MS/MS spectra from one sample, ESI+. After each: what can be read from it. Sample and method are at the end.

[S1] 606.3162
S, 50-100% at m/z 85.029 [C4H5O2+], 86.097 [C5H12N+], 103.039 [C4H7O3+], 116.071 [C5H10NO2+], 120.081 [C8H10N+], 127.039 [C6H7O3+], 263.139 [C14H19N2O3+].
M, 10-50% at m/z 70.066 [C4H8N+], 74.060 [C3H8NO+], 99.044 [C5H7O2+], 101.071 [C4H9N2O+], 121.084, 145.050 [C6H9O4+], 163.060 [C6H11O5+], 169.061 [C7H9N2O3+], 177.055 [C10H9O3+], 187.144 [C9H19N2O2+], 195.076 [C9H11N2O3+], 213.087 [C9H13N2O4+], 215.139 [C10H19N2O3+], 231.098 [C9H15N2O5+], 233.165 [C14H21N2O+], 250.108 [C13H16NO4+], 308.161 [C15H22N3O4+].
W, 0-10% at m/z 84.045 [C4H6NO+], 97.029 [C5H5O2+], 247.133 [C15H19O3+], 265.144.
What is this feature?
Ion C29H44N5O9+, likely [M+H]+ of C29H43N5O9; structure open. This scan alone may not settle the call. tR 171 s.
Chance of each structure for C29H43N5O9 [M+H]+: CC(C)CC(NC(=O)C(NC(=O)CCC(N)C(=O)O)C(C)O)C(=O)NC(Cc1ccccc1)C(=O)N1CCCC1C(=O)O (in silico) 0.09; CC(C)CC(NC(=O)C(NC(=O)C(N)CCC(=O)O)C(C)O)C(=O)NC(Cc1ccccc1)C(=O)N1CCCC1C(=O)O (in silico) 0.05; other 0.86

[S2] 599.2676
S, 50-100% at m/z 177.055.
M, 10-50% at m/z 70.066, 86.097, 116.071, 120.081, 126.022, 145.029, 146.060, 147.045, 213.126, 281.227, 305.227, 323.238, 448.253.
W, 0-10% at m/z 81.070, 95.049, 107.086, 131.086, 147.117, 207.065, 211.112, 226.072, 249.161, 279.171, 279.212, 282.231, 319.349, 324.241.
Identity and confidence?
Fragments with one fitting formula: 147.117 C11H15+, 131.086 C10H11+, 120.081 C8H10N+, 116.071 C5H10NO2+, 107.086 C8H11+, 95.049 C6H7O+, 86.097 C5H12N+, 81.070 C6H9+, 70.066 C4H8N+. Possible markers: 86.097 (leucine or isoleucine immonium), 70.066 (proline immonium). tR 173 s.

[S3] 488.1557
S, 50-100% at m/z 146.060 [C9H8NO+].
M, 10-50% at m/z 174.055 [C10H8NO2+], 177.055 [C10H9O3+], 192.066 [C10H10NO3+].
W, 0-10% at m/z 70.066 [C4H8N+], 109.029 [C6H5O2+], 147.064, 197.081 [C10H13O4+], 213.124.
What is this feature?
Ion C24H26NO10+, likely [M+H]+ of C24H25NO10; structure open. tR 173 s.

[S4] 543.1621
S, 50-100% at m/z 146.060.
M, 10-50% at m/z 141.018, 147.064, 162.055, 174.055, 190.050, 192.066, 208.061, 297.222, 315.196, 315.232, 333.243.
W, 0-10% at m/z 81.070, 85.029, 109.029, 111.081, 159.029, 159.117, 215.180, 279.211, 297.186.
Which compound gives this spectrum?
Fragments with one fitting formula: 159.117 C12H15+, 159.029 C6H7O5+, 141.018 C6H5O4+, 109.029 C6H5O2+, 85.029 C4H5O2+, 81.070 C6H9+. Tentative formulas, best first: C27H31N2O6S2+ (92% of fragment height). tR 173 s.

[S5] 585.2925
S, 50-100% at m/z 166.050 [C8H8NO3+].
M, 10-50% at m/z 120.081 [C8H10N+], 122.060 [C7H8NO+], 138.055 [C7H8NO2+].
W, 0-10% at m/z 70.066 [C4H8N+], 86.097 [C5H12N+], 116.071 [C5H10NO2+], 126.055 [C6H8NO2+], 167.053, 295.166 [C15H23N2O4+].
Best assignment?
Ion formula probably C30H41N4O8+. This ion alone may not settle the call. tR 174 s.

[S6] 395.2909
S, 50-100% at m/z 72.081 [C4H10N+], 147.044 [C9H7O2+], 377.281 [C22H37N2O3+ (loss of H2O)].
M, 10-50% at m/z 70.066 [C4H8N+], 79.054 [C6H7+], 81.070 [C6H9+], 93.070 [C7H9+], 95.049 [C6H7O+], 95.086 [C7H11+], 97.065 [C6H9O+], 107.086 [C8H11+], 109.065 [C7H9O+], 109.101 [C8H13+], 119.086 [C9H11+], 121.101 [C9H13+], 225.164, 233.129, 235.145 [C13H19N2O2+], 251.140 [C13H19N2O3+], 317.113, 342.245, 359.269 [C22H35N2O2+ (loss of 2 H2O)], 378.284, 395.291 [C22H39N2O4+ (precursor)].
W, 0-10% at m/z 67.055 [C5H7+], 133.101 [C10H13+], 149.133 [C11H17+], 173.133 [C13H17+].
Identity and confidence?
Ion C22H39N2O4+, likely [M+H]+ of C22H38N2O4; structure open. tR 175 s.

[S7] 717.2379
S, 50-100% at m/z 106.065 [C7H8N+].
M, 10-50% at m/z 160.043 [C6H10NO2S+], 174.059 [C7H12NO2S+], 191.085, 201.066, 324.138.
W, 0-10% at m/z 107.069, 128.053 [C6H10NS+], 147.092 [C9H11N2+], 151.087 [C8H11N2O+], 175.087 [C10H11N2O+], 189.070, 279.116, 306.124, 307.112, 333.091, 334.119.
What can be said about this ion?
[M+H]+ of C32H40N6O9S2; a weak lead is CC1(C)SC(CN(C(=O)O)C(=O)C(NC(=O)C(NC(=O)C(N)c2ccccc2)C2NC(C(=O)O)C(C)(C)S2)c2ccccc2)NC1C(=O)O or something close to it. Class: Carboxylic acids and derivatives. tR 176 s.
Chance of each structure for C32H40N6O9S2 [M+H]+: CC1(C)SC(CN(C(=O)O)C(=O)C(NC(=O)C(NC(=O)C(N)c2ccccc2)C2NC(C(=O)O)C(C)(C)S2)c2ccccc2)NC1C(=O)O 0.40; CC1(C)SC(C(NC(=O)C(NC(=O)C(NC(=O)C(N)c2ccccc2)C2NC(C(=O)O)C(C)(C)S2)c2ccccc2)C(=O)O)NC1C(=O)O 0.16; other 0.44

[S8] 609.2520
S, 50-100% at m/z 209.133.
M, 10-50% at m/z 70.066 [C4H8N+], 126.022 [C2H8NO3S+], 210.136, 333.222, 351.232, 476.247.
W, 0-10% at m/z 116.071 [C5H10NO2+], 119.086 [C9H11+], 120.081 [C8H10N+], 177.055 [C10H9O3+], 199.148 [C15H19+], 213.123 [C10H17N2O3+], 227.143 [C16H19O+], 315.211, 334.225, 352.235, 494.258, 512.267 [C26H42NO7S+ (loss of H3NO3S)].
Annotation?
Ion C26H45N2O10S2+, likely [M+NH4]+ of C26H41NO10S2; structure open. Class: Steroids and steroid derivatives. tR 176 s.

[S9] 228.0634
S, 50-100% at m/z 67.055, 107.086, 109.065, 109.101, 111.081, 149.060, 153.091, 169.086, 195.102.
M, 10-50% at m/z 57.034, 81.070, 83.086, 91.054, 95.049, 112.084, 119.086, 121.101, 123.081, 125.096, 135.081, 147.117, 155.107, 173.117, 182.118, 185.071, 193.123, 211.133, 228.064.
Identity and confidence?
The ion is C11H11NNaO3+. This ion alone may not settle the call. tR 177 s.

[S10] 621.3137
S, 50-100% at m/z 116.071 [C5H10NO2+], 218.103 [C9H16NO5+], 263.139 [C14H19N2O3+], 331.187 [C15H27N2O6+].
M, 10-50% at m/z 74.060 [C3H8NO+], 86.097 [C5H12N+], 120.081 [C8H10N+], 177.055 [C10H9O3+], 200.092 [C9H14NO4+], 245.114 [C10H17N2O5+], 264.143, 332.190, 359.182 [C16H27N2O7+].
W, 0-10% at m/z 70.066 [C4H8N+], 117.055 [C5H9O3+], 219.106, 228.087 [C10H14NO5+], 313.176 [C15H25N2O5+], 341.171 [C16H25N2O6+], 360.185.
Annotation?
Ion C30H45N4O10+, likely [M+H]+ of C30H44N4O10; structure open. tR 177 s.

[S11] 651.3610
S, 50-100% at m/z 86.097 [C5H12N+], 116.071 [C5H10NO2+], 264.123 [C14H18NO4+], 311.176 [C19H23N2O2+], 341.187 [C20H25N2O3+], 359.197 [C20H27N2O4+].
M, 10-50% at m/z 120.081 [C8H10N+], 164.107 [C10H14NO+], 194.118 [C11H16NO2+], 198.092 [C13H12NO+], 212.128 [C11H18NO3+], 228.102 [C14H14NO2+], 229.155 [C11H21N2O3+], 230.139 [C11H20NO4+], 233.165 [C14H21N2O+], 246.113 [C14H16NO3+], 261.160 [C15H21N2O2+], 265.127, 282.134 [C14H20NO5+], 312.179, 339.171 [C20H23N2O3+], 342.190, 351.171 [C21H23N2O3+], 360.200, 369.181 [C21H25N2O4+], 377.208 [C20H29N2O5+], 387.192 [C21H27N2O5+], 452.255 [C28H36O5+•].
Which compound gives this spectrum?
Ion formula probably C32H51N4O10+. tR 177 s.

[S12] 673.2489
S, 50-100% at m/z 106.065 [C7H8N+].
M, 10-50% at m/z 128.053 [C6H10NS+], 160.043 [C6H10NO2S+], 174.059 [C7H12NO2S+], 175.087 [C10H11N2O+], 191.085, 201.066, 324.138.
W, 0-10% at m/z 107.069, 147.092 [C9H11N2+], 151.087 [C8H11N2O+], 189.069, 279.116 [C14H19N2O2S+], 306.125, 307.112, 325.141, 333.091, 334.119.
Best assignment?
[M+H]+ of C31H40N6O7S2; a weak lead is CC1(C)SC(CNC(=O)C(NC(=O)C(NC(=O)C(N)c2ccccc2)C2NC(C(=O)O)C(C)(C)S2)c2ccccc2)NC1C(=O)O or something close to it. Class: Carboxylic acids and derivatives. tR 177 s.
Chance of each structure for C31H40N6O7S2 [M+H]+: CC1(C)SC(CNC(=O)C(NC(=O)C(NC(=O)C(N)c2ccccc2)C2NC(C(=O)O)C(C)(C)S2)c2ccccc2)NC1C(=O)O 0.41; other 0.59

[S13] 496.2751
S, 50-100% at m/z 126.022 [C2H8NO3S+], 165.091 [C10H13O2+], 303.087.
M, 10-50% at m/z 70.066 [C4H8N+], 81.070 [C6H9+], 86.097 [C5H12N+], 95.086 [C7H11+], 116.071 [C5H10NO2+], 121.101 [C9H13+], 133.102 [C10H13+], 146.061 [C9H8NO+], 153.019 [C7H5O4+], 159.117 [C12H15+], 177.055 [C10H9O3+], 181.050 [C9H9O4+], 196.028 [C5H10NO5S+], 208.064 [C7H14NO4S+], 285.186 [C19H25O2+], 286.189, 303.196 [C19H27O3+], 335.238 [C24H31O+].
W, 0-10% at m/z 93.070 [C7H9+], 107.086 [C8H11+], 123.117 [C9H15+], 131.086 [C10H11+], 147.117 [C11H15+], 304.090, 353.248 [C24H33O2+].
What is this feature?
[M+H-H2O]+ of C26H43NO7S; a weak lead is CC(CCC(=O)NCCS(=O)(=O)O)C1CCC2C3C(O)CC4CC(=O)CCC4(C)C3CC(O)C12C or something close to it. Class: Steroids and steroid derivatives. This scan alone may not settle the call. tR 178 s.
Chance of each structure: CC(CCC(=O)NCCS(=O)(=O)O)C1CCC2C3CCC4CC(=O)CCC4(C)C3=CC(O)C12C as [M+H]+ (in silico) 0.08; CC(CCC(=O)NCCS(=O)(=O)O)C1CCC2C3C(O)CC4CC(=O)CCC4(C)C3CC(O)C12C as [M+H-H2O]+ 0.07; other 0.85

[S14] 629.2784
S, 50-100% at m/z 126.022 [C2H8NO3S+], 258.145.
M, 10-50% at m/z 70.066 [C4H8N+], 81.070 [C6H9+], 86.097 [C5H12N+], 89.060 [C4H9O2+], 104.107 [C5H14NO+], 107.086 [C8H11+], 114.055 [C5H8NO2+], 116.071 [C5H10NO2+], 120.081 [C8H10N+], 133.086 [C6H13O3+], 145.101 [C11H13+], 147.045 [C9H7O2+], 159.118 [C12H15+], 161.092 [C6H13N2O3+], 171.117 [C13H15+], 177.055 [C10H9O3+], 184.074 [C9H12O4+•], 197.133 [C15H17+], 225.128, 253.195 [C19H25+], 255.211 [C19H27+], 293.225 [C14H33N2O2S+], 307.242, 335.237, 478.262, 479.268 [C23H43O8S+].
What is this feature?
Ion C26H49N2O11S2+, likely [M+NH4]+ of C26H45NO11S2; structure open. Class: Steroids and steroid derivatives. This scan alone may not settle the call. tR 178 s.

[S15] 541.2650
S, 50-100% at m/z 86.097 [C5H12N+], 146.060 [C9H8NO+], 251.139 [C13H19N2O3+], 313.217 [C21H29O2+], 331.227 [C21H31O3+].
M, 10-50% at m/z 70.066 [C4H8N+], 81.070 [C6H9+], 93.070 [C7H9+], 95.086 [C7H11+], 105.070 [C8H9+], 107.086 [C8H11+], 109.101 [C8H13+], 111.081 [C7H11O+], 121.101 [C9H13+], 123.055 [C6H7N2O+], 141.018 [C6H5O4+], 144.102 [C7H14NO2+], 159.117 [C12H15+], 162.055 [C9H8NO2+], 166.050 [C8H8NO3+], 174.055 [C10H8NO2+], 192.066 [C10H10NO3+], 252.171 [C13H22N3O2+], 285.185 [C19H25O2+], 287.137 [C14H20N2NaO3+], 295.206 [C21H27O+], 349.238 [C21H33O4+], 463.184.
Which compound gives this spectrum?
Ion formula probably C26H38N4NaO7+. This ion alone may not settle the call. tR 178 s.

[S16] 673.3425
S, 50-100% at m/z 106.065 [C7H8N+].
M, 10-50% at m/z 128.053, 160.043, 174.059, 175.087 [C10H11N2O+], 191.085 [C15H11+], 201.066 [C11H9N2O2+], 324.138.
W, 0-10% at m/z 107.069, 147.092 [C9H11N2+], 151.087 [C8H11N2O+], 173.071 [C10H9N2O+], 177.055 [C10H9O3+], 189.070 [C15H9+], 279.116 [C8H20N2NaO7+], 306.125 [C18H16N3O2+], 307.112, 333.091, 334.119 [C19H16N3O3+].
Annotation?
Ion C32H50N4NaO10+, likely [M+Na]+ of C32H50N4O10; structure open. This ion alone may not settle the call. tR 179 s.

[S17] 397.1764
S, 50-100% at m/z 147.044 [C9H7O2+ coumaroyl acylium], 163.039 [C9H7O3+ caffeoyl acylium], 235.144 [C13H19N2O2+ (piece *NCCCCNC(=O)C=Cc1ccc(O)cc1)].
M, 10-50% at m/z 72.081 [C4H10N+], 89.107 [C4H13N2+], 218.118 [C13H16NO2+ (piece *CCCCNC(=O)C=Cc1ccc(O)cc1)], 236.148, 251.139 [C13H19N2O3+ (piece *NCCCCNC(=O)C=Cc1ccc(O)c(O)c1)].
W, 0-10% at m/z 148.048, 164.043, 234.113 [C13H16NO3+ (piece *CCCCNC(=O)C=Cc1ccc(O)c(O)c1)].
Best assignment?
Likely O=C(C=Cc1ccc(O)cc1)NCCCCNC(=O)C=Cc1ccc(O)c(O)c1 (C22H24N2O5, [M+H]+). Class: Cinnamic acids and derivatives. tR 179 s.
Chance of each structure for C22H24N2O5 [M+H]+: O=C(C=Cc1ccc(O)cc1)NCCCCNC(=O)C=Cc1ccc(O)c(O)c1 0.75; other 0.25

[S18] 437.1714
S, 50-100% at m/z 72.081 [C4H10N+], 378.097 [C21H16NO6+ (loss of C3H9N)], 420.145 [C24H22NO6+ (loss of NH3)].
M, 10-50% at m/z 84.081 [C5H10N+], 86.097 [C5H12N+], 95.086 [C7H11+], 130.050 [C5H8NO3+], 147.044 [C9H7O2+], 167.070 [C9H11O3+], 168.074, 204.102 [C12H14NO2+], 263.082 [C16H11N2O2+], 292.202, 309.087 [C17H13N2O4+], 309.150, 421.148, 437.171 [C24H25N2O6+ (precursor)].
W, 0-10% at m/z 70.065 [C4H8N+], 81.070 [C6H9+], 85.029 [C4H5O2+], 95.049 [C6H7O+], 107.086 [C8H11+], 109.101 [C8H13+], 121.101 [C9H13+], 126.022, 133.101 [C10H13+], 349.071 [C20H13O6+ (loss of C4H12N2)], 379.101.
Which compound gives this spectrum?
Ion formula probably C24H25N2O6+. This scan alone may not settle the call. tR 179 s.

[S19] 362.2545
S, 50-100% at m/z 81.070 [C6H9+], 137.096 [C9H13O+], 291.196 [C18H27O3+ (loss of H9NO3)], 309.206 [C18H29O4+ (loss of 2 H2O + NH3)].
M, 10-50% at m/z 67.055 [C5H7+], 69.070 [C5H9+], 79.055 [C6H7+], 93.070 [C7H9+], 95.086 [C7H11+], 97.065 [C6H9O+], 97.101 [C7H13+], 107.086 [C8H11+], 109.065 [C7H9O+], 109.101 [C8H13+], 119.086 [C9H11+], 121.101 [C9H13+], 123.081 [C8H11O+], 125.096 [C8H13O+], 131.086 [C10H11+], 133.101 [C10H13+], 135.081 [C9H11O+], 147.117 [C11H15+], 155.107 [C9H15O2+], 165.128 [C11H17O+], 173.117 [C9H17O3+], 195.138 [C12H19O2+], 251.164 [C15H23O3+], 273.185 [C18H25O2+ (loss of H11NO4)].
What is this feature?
[M+NH4]+ of C18H32O6; a weak lead is delta14-9-PhytoF, CCC(O)C=CC(O)C1CC(O)C(CCCCCCCC(=O)O)O1 or something close to it. tR 180 s.
Chance of each structure for C18H32O6 [M+NH4]+: delta14-10-PhytoF, CCC(O)C=CC1OC(C(O)CCCCCCCC(=O)O)CC1O 0.13; delta14-9-PhytoF, CCC(O)C=CC(O)C1CC(O)C(CCCCCCCC(=O)O)O1 0.09; delta10-13-PhytoF, CCC1OC(C(O)C=CC(O)CCCCCCCC(=O)O)CC1O 0.04; FA 18:2+4O, CCC(O)C1CC(O)C(C=CC(O)CCCCCCCC(=O)O)O1 0.04; other 0.70

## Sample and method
Source: Mus musculus
Mass spectrometer: Q Exactive
Run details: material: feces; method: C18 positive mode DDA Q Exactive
Data set: Maternal Infant Mouse Antibiotics
